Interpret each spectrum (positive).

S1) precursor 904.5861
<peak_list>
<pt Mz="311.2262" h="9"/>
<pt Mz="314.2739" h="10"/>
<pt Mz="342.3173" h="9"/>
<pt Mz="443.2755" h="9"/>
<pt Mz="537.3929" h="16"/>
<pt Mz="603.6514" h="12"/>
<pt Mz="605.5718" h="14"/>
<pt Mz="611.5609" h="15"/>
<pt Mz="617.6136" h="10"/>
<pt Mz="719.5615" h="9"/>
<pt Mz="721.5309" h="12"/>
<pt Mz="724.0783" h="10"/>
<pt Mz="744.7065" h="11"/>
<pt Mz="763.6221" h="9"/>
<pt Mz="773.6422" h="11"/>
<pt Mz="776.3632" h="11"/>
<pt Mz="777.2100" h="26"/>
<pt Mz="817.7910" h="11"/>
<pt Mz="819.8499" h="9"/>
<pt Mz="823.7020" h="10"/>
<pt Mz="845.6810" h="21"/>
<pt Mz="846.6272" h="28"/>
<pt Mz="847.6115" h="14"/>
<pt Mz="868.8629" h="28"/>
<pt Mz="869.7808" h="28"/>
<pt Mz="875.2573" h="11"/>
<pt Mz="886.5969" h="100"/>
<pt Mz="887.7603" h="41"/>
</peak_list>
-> Best ion formula, uncertain: C47H87NO13P+. Some main peaks are unassigned, so the spectrum may be mixed. RT = 52.0 min

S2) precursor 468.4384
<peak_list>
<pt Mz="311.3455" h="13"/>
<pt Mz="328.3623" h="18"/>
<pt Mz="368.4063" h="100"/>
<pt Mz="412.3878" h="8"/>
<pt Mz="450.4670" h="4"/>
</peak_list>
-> Ion formula C29H58NO3+; adduct and structure open. This scan alone may not settle the call. RT = 51.7 min

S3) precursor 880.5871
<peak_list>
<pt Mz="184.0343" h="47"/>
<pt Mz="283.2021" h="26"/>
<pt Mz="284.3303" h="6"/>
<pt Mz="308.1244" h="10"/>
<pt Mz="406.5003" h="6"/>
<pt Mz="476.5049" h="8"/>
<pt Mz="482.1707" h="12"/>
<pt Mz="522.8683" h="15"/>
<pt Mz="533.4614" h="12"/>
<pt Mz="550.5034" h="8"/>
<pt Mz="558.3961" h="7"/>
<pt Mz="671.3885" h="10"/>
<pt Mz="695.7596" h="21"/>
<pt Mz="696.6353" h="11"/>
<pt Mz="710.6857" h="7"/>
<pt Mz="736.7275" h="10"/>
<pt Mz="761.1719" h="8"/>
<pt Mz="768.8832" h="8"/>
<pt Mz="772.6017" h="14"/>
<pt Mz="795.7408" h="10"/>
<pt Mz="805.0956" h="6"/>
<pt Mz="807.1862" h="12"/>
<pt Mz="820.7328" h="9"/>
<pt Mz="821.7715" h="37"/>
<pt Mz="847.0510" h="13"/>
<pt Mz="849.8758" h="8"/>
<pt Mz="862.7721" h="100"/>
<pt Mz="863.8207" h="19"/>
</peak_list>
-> Best ion formula, uncertain: C45H87NO13P+. This scan alone may not settle the call. Some main peaks are unassigned, so the spectrum may be mixed. RT = 51.2 min

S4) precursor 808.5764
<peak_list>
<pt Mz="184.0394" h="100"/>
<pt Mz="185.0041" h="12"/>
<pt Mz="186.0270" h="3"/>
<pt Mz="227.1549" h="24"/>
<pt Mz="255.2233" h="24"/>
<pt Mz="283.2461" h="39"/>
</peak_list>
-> A weak lead: PC 38:5, C46H82NO8P, [M+H]+. This scan alone may not settle the call. RT = 51.9 min.
Fragment ions: m/z 184.0394 C11H6NO2+

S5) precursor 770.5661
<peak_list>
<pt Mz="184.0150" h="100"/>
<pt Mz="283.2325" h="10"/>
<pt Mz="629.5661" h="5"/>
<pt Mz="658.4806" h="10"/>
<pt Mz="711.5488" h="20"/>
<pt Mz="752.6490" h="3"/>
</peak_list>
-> A weak lead: PE 38:3, C43H80NO8P, [M+H]+. RT = 52.0 min.
Fragment ions: m/z 184.0150 C7H7NO3P+ | m/z 658.4806 C36H69NO7P+

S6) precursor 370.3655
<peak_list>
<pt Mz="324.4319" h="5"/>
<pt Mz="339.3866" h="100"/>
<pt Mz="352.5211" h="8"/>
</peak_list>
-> Ion formula C23H48NO2+; adduct and structure open. This scan alone may not settle the call. RT = 51.8 min

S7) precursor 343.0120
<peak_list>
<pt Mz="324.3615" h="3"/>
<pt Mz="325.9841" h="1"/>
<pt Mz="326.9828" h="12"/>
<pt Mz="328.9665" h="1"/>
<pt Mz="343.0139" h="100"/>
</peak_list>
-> Reads as inorganic or metal-containing ion. RT = 51.4 min

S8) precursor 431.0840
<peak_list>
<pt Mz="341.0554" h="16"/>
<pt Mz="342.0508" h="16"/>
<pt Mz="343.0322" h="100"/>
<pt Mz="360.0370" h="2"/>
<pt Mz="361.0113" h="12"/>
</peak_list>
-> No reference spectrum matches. Candidate ion formulas, none certain: C15H19N4O9S+ (77% of fragment height). RT = 51.4 min

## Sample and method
Organism or sample type: Homo sapiens
MS platform: LTQ Orbitrap Velos
Time: 36 h
Material: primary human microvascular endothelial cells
Extract: MPLEx chloroform phase (lipids)
Treatment: icMERS-CoV infection
Method: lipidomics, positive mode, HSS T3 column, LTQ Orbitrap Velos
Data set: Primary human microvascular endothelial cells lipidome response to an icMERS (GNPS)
